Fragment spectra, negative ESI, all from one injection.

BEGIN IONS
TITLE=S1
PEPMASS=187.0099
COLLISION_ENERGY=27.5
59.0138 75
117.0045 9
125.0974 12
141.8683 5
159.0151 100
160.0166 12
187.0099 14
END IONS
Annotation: Losses from the precursor: CO to 159.0151.

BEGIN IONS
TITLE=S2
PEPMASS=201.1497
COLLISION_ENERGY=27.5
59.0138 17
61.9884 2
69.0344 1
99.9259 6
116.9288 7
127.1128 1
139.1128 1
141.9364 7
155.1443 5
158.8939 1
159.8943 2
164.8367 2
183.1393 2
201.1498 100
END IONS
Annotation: Ion formula C11H21O3-; adduct and structure open.

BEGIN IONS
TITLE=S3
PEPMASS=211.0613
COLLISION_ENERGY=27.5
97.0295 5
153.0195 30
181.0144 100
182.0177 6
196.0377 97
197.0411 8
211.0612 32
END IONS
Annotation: Tentatively Methyl syringate, COC(=O)c1cc(OC)c(O)c(OC)c1 (C10H12O5, [M-H]-). Likely class: Organooxygen compounds. Confidence 0.52.
Ranked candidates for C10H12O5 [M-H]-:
- Methyl syringate, COC(=O)c1cc(OC)c(O)c(OC)c1 0.52
- 1-(2,4-dihydroxy-3,6-dimethoxyphenyl)ethanone, COc1cc(O)c(OC)c(O)c1C(C)=O 0.06
- 1-(2,5-dihydroxy-3,4-dimethoxyphenyl)ethanone, COc1c(O)cc(C(C)=O)c(O)c1OC 0.04
- something else 0.38
Assigned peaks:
- m/z 211.0612 C10H11O5- (precursor)
- m/z 196.0377 C9H8O5-•
- m/z 181.0144 C8H5O5- (C2H6 lost)
- m/z 153.0195 C7H5O4- (C3H6O lost)
- m/z 97.0295 C5H5O2-

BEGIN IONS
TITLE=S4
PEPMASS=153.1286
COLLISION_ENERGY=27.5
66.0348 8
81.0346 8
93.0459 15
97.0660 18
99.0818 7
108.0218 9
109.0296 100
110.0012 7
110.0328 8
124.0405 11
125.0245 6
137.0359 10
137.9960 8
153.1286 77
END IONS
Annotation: Likely formula C10H18O ([M-H]-, ion C10H17O-).

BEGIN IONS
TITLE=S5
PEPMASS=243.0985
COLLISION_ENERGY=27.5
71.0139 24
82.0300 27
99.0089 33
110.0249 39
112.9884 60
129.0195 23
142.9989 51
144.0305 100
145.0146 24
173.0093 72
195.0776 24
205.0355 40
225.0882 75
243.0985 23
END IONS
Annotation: Tentative composition C10H15N2O5-. Confidence 0.84.
Assigned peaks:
- m/z 243.0985 C10H15N2O5- (precursor)
- m/z 225.0882 C10H13N2O4- (H2O lost)
- m/z 195.0776 C9H11N2O3- (CH4O2 lost)
- m/z 145.0146 C5H5O5- (C5H10N2 lost)
- m/z 144.0305 C5H6NO4- (C5H9NO lost)
- m/z 142.9989 C5H3O5-
- m/z 129.0195 C5H5O4-
- m/z 112.9884 C4HO4-
- m/z 110.0249 C5H4NO2-
- m/z 99.0089 C4H3O3-
- m/z 82.0300 C4H4NO-
- m/z 71.0139 C3H3O2-

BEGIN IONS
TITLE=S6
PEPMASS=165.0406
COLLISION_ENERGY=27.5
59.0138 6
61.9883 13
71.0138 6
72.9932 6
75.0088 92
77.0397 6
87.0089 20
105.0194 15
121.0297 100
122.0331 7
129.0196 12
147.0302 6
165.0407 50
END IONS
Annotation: Ion formula C5H9O6-; adduct and structure open. Confidence 1.00.
Assigned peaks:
- m/z 165.0407 C5H9O6- (precursor)
- m/z 147.0302 C5H7O5- (H2O lost)
- m/z 129.0196 C5H5O4- (2 H2O lost)
- m/z 105.0194 C3H5O4- (C2H4O2 lost)
- m/z 87.0089 C3H3O3- (C2H6O3 lost)
- m/z 75.0088 C2H3O3- (C3H6O3 lost)
- m/z 72.9932 C2HO3- (C3H8O3 lost)
- m/z 71.0138 C3H3O2- (C2H6O4 lost)
- m/z 59.0138 C2H3O2-

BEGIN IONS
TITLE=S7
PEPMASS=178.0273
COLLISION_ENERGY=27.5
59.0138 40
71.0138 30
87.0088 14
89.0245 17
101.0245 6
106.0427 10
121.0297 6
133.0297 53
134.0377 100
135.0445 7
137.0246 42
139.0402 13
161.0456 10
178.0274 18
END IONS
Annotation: Losses from the precursor: CO2 to 134.0377. Small ions: 101.0245 C4H5O3-, 89.0245 C3H5O3-, 87.0088 C3H3O3-, 71.0138 C3H3O2-, 59.0138 C2H3O2-. Possible markers: 89.0245 (lactate). Formula candidates: C5H9NO4P- (score 0.20, explains 85%).

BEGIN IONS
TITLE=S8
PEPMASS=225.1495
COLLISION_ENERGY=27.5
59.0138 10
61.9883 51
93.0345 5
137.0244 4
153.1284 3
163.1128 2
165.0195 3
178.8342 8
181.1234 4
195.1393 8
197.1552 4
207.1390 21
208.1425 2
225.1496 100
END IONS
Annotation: Ion formula C13H21O3-; adduct and structure open.

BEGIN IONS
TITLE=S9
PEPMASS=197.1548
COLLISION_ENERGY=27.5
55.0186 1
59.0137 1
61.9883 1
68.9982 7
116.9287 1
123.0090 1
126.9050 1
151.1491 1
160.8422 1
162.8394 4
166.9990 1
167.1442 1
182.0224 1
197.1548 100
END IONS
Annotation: Ion formula C12H21O2-; adduct and structure open.

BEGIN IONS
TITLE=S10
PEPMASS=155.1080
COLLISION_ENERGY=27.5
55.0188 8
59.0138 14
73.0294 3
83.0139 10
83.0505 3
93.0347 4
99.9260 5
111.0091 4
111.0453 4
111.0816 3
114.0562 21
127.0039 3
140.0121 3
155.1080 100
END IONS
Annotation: Likely formula C9H16O2 ([M-H]-, ion C9H15O2-). Confidence 0.97.
Assigned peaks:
- m/z 155.1080 C9H15O2- (precursor)
- m/z 111.0816 C7H11O- (C2H4O lost)
- m/z 111.0453 C6H7O2- (C3H8 lost)
- m/z 93.0347 C6H5O- (C3H10O lost)
- m/z 83.0505 C5H7O- (C4H8O lost)
- m/z 83.0139 C4H3O2- (C5H12 lost)
- m/z 73.0294 C3H5O2- (C6H10 lost)
- m/z 59.0138 C2H3O2- (C7H12 lost)
- m/z 55.0188 C3H3O-

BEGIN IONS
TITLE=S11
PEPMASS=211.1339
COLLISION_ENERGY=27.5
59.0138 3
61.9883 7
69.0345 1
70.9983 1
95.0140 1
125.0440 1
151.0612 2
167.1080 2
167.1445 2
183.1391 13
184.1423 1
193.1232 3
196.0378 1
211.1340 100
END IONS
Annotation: Tentative composition C12H19O3-. The call may need more than this one scan. Confidence 0.83.
Assigned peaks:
- m/z 211.1340 C12H19O3- (precursor)
- m/z 193.1232 C12H17O2- (H2O lost)
- m/z 183.1391 C11H19O2- (CO lost)
- m/z 167.1445 C11H19O- (CO2 lost)
- m/z 167.1080 C10H15O2- (C2H4O lost)
- m/z 95.0140 C5H3O2-
- m/z 69.0345 C4H5O-
- m/z 59.0138 C2H3O2-

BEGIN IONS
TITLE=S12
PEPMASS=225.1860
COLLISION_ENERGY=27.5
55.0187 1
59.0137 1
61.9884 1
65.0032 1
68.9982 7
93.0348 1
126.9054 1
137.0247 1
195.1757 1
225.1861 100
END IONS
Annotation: Tentative composition C14H25O2-. Confidence 0.72.
Assigned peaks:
- m/z 225.1861 C14H25O2- (precursor)
- m/z 195.1757 C13H23O- (CH2O lost)
- m/z 93.0348 C6H5O-
- m/z 68.9982 C3HO2-
- m/z 65.0032 C4HO-
- m/z 59.0137 C2H3O2-
- m/z 55.0187 C3H3O-

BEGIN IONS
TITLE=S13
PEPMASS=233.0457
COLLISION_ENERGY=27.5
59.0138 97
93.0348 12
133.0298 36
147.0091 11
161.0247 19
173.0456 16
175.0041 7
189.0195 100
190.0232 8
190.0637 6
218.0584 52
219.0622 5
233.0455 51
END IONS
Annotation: Likely formula C12H10O5 ([M-H]-, ion C12H9O5-). Confidence 0.87.
Assigned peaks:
- m/z 233.0455 C12H9O5- (precursor)
- m/z 161.0247 C9H5O3- (C3H4O2 lost)
- m/z 133.0298 C8H5O2-
- m/z 93.0348 C6H5O-
- m/z 59.0138 C2H3O2-

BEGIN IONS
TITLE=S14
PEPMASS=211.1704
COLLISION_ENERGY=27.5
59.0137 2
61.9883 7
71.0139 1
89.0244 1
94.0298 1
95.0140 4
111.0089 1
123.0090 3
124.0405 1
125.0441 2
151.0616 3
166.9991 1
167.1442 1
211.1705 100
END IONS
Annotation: Ion formula C13H23O2-; adduct and structure open.

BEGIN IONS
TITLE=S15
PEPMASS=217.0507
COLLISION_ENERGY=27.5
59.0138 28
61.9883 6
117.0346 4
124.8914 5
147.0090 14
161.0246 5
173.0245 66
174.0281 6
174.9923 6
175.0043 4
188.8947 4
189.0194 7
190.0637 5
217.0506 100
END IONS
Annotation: Likely formula C12H10O4 ([M-H]-, ion C12H9O4-). Confidence 0.81.
Ranked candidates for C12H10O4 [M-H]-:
- 8-Hydroxy-2-methoxy-6-methyl-1,4-naphthoquinone, COC1=CC(=O)c2cc(C)cc(O)c2C1=O 0.14
- 5-hydroxy-2-methoxy-7-methylnaphthalene-1,4-dione, COC1=CC(=O)c2c(O)cc(C)cc2C1=O 0.04
- 5-hydroxy-2-methoxy-8-methylnaphthalene-1,4-dione, COC1=CC(=O)c2c(O)ccc(C)c2C1=O 0.04
- 7-hydroxy-2-methoxy-5-methylnaphthalene-1,4-dione, COC1=CC(=O)c2c(C)cc(O)cc2C1=O 0.04
- something else 0.74
Assigned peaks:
- m/z 217.0506 C12H9O4- (precursor)
- m/z 161.0246 C9H5O3- (C3H4O lost)
- m/z 117.0346 C8H5O-
- m/z 59.0138 C2H3O2-

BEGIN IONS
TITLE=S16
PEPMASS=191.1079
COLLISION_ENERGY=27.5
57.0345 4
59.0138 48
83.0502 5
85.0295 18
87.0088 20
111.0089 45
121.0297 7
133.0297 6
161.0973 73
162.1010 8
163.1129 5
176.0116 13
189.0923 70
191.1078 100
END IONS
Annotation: Ion formula C12H15O2-; adduct and structure open.

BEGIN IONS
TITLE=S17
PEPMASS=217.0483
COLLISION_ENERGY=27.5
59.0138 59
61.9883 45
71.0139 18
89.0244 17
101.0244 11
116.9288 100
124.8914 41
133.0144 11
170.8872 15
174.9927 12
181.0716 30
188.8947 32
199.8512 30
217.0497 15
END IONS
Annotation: Tentative composition C6H14ClO6-. Some main peaks are unassigned, so the spectrum may be mixed.

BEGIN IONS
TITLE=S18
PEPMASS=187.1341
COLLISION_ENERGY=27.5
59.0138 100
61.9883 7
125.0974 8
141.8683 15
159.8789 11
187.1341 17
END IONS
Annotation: Tentatively 3-Hydroxydecanoic acid, CCCCCCCC(O)CC(=O)O (C10H20O3, [M-H]-). Confidence 0.63.
Ranked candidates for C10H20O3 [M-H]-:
- 3-Hydroxydecanoic acid, CCCCCCCC(O)CC(=O)O 0.63
- something else 0.37
Assigned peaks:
- m/z 187.1341 C10H19O3- (precursor)
- m/z 125.0974 C8H13O- (C2H6O2 lost)
- m/z 59.0138 C2H3O2-

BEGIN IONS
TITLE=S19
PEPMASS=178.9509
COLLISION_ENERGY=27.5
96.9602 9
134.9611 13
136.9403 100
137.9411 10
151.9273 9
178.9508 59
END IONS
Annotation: Reads as inorganic or metal-containing ion. Confidence 0.80.

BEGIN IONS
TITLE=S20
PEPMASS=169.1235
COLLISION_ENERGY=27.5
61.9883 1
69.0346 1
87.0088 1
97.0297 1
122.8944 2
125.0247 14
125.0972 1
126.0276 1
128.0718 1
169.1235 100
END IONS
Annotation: Ion formula C10H17O2-; adduct and structure open.

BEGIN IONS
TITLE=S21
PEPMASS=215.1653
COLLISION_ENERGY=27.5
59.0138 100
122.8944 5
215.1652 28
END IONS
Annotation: [M-H]- of C12H24O3; probably 3-hydroxylauric acid, CCCCCCCCCC(O)CC(=O)O or a near isomer. Confidence 0.80.
Ranked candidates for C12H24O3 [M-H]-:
- 3-hydroxylauric acid, CCCCCCCCCC(O)CC(=O)O 0.80
- something else 0.20
Assigned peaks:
- m/z 215.1652 C12H23O3- (precursor)
- m/z 59.0138 C2H3O2-

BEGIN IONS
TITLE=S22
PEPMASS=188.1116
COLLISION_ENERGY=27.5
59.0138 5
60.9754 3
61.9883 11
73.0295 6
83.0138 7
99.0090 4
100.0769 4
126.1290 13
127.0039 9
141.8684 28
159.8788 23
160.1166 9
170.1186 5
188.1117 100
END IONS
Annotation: Losses from the precursor: CO to 160.1166. Small ions: 126.1290 C8H16N-, 100.0769 C5H10NO-.

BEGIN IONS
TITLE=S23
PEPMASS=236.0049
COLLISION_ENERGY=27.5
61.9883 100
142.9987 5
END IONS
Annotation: Formula candidates: C6H6NO9- (score 0.55, explains 93%); C7H10NO4S2- (score 0.43, explains 79%).

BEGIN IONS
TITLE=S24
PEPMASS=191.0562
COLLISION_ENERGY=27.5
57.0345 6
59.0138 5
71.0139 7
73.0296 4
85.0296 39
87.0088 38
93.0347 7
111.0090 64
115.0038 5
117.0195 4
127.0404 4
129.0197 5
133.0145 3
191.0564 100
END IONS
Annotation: [M-H]- of C7H12O6, probably Quinic acid, O=C(O)C1(O)CC(O)C(O)C(O)C1. Likely class: Organooxygen compounds. Confidence 0.80.
Ranked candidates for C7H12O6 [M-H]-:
- Quinic acid, O=C(O)C1(O)CC(O)C(O)C(O)C1 0.80
- something else 0.20
Assigned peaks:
- m/z 191.0564 C7H11O6- (precursor)
- m/z 133.0145 C4H5O5- (C3H6O lost)
- m/z 129.0197 C5H5O4- (C2H6O2 lost)
- m/z 127.0404 C6H7O3- (CH2O2 + H2O lost)
- m/z 117.0195 C4H5O4- (C3H6O2 lost)
- m/z 115.0038 C4H3O4- (C3H8O2 lost)
- m/z 111.0090 C5H3O3- (C2H8O3 lost)
- m/z 93.0347 C6H5O- (CH6O5 lost)
- m/z 87.0088 C3H3O3-
- m/z 85.0296 C4H5O2-
- m/z 73.0296 C3H5O2-
- m/z 71.0139 C3H3O2-
- m/z 59.0138 C2H3O2- acetate or sugar cross-ring ion
- m/z 57.0345 C3H5O-

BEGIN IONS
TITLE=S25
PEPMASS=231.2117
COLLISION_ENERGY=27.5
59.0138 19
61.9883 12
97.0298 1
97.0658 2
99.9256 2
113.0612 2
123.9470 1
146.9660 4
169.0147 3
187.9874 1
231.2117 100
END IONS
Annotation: Unassigned.

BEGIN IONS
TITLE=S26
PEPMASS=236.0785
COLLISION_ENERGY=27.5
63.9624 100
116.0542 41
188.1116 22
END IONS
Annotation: Tentative composition C9H18NO2S2-. Confidence 0.69.
Ranked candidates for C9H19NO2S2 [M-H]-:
- CCCCN(CCCC)C(=S)S(=O)O (in silico) 0.14
- something else 0.86
Assigned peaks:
- m/z 188.1116 C9H18NOS- (OS lost)
- m/z 116.0542 C5H10NS-

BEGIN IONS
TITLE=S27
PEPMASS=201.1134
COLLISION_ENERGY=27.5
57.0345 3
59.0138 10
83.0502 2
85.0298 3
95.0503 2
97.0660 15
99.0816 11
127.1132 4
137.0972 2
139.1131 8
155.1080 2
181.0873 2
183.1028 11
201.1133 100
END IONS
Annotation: Tentative composition C10H17O4-. Confidence 0.71.
Assigned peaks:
- m/z 201.1133 C10H17O4- (precursor)
- m/z 183.1028 C10H15O3- (H2O lost)
- m/z 155.1080 C9H15O2- (CH2O2 lost)
- m/z 139.1131 C9H15O- (CH2O3 lost)
- m/z 137.0972 C9H13O- (CH2O2 + H2O lost)
- m/z 127.1132 C8H15O- (C2H2O3 lost)
- m/z 99.0816 C6H11O-
- m/z 97.0660 C6H9O-
- m/z 95.0503 C6H7O-
- m/z 85.0298 C4H5O2-
- m/z 83.0502 C5H7O-
- m/z 59.0138 C2H3O2-
- m/z 57.0345 C3H5O-

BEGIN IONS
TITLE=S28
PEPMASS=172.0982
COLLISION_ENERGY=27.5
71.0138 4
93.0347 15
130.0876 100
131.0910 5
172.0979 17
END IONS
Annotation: [M-H]- of C8H15NO3; a weak lead is N-acetyl-l-leucine, CC(=O)NC(CC(C)C)C(=O)O or something close to it. Likely class: Carboxylic acids and derivatives. Confidence 0.50.
Ranked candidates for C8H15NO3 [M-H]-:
- N-acetyl-l-leucine, CC(=O)NC(CC(C)C)C(=O)O 0.50
- N-Acetyl-allo-isoleucine, CCC(C)C(NC(C)=O)C(=O)O 0.19
- something else 0.31
Assigned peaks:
- m/z 172.0979 C8H14NO3- (precursor)
- m/z 130.0876 C6H12NO2- (C2H2O lost)
- m/z 93.0347 C6H5O- (C2H9NO2 lost)
- m/z 71.0138 C3H3O2-

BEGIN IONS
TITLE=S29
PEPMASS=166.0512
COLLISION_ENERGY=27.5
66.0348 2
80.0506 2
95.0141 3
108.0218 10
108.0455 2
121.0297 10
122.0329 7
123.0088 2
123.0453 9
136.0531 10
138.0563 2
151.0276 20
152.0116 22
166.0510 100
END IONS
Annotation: Likely formula C8H9NO3 ([M-H]-, ion C8H8NO3-). Likely class: Phenols. Confidence 0.95.
Ranked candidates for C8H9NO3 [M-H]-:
- 4-ethyl-2-nitrophenol, CCc1ccc(O)c([N+](=O)[O-])c1 0.15
- something else 0.85
Assigned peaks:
- m/z 166.0510 C8H8NO3- (precursor)
- m/z 151.0276 C7H5NO3-•
- m/z 123.0453 C7H7O2- (HNCO lost)
- m/z 121.0297 C7H5O2- (CH3NO lost)
- m/z 108.0455 C6H6NO- (C2H2O2 lost)
- m/z 108.0218 C6H4O2-•
- m/z 95.0141 C5H3O2- (C3H5NO lost)
- m/z 80.0506 C5H6N- (C3H2O3 lost)
- m/z 66.0348 C4H4N-

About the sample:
Study organism: Coriandrum sativum
Instrument: Q Exactive
Study: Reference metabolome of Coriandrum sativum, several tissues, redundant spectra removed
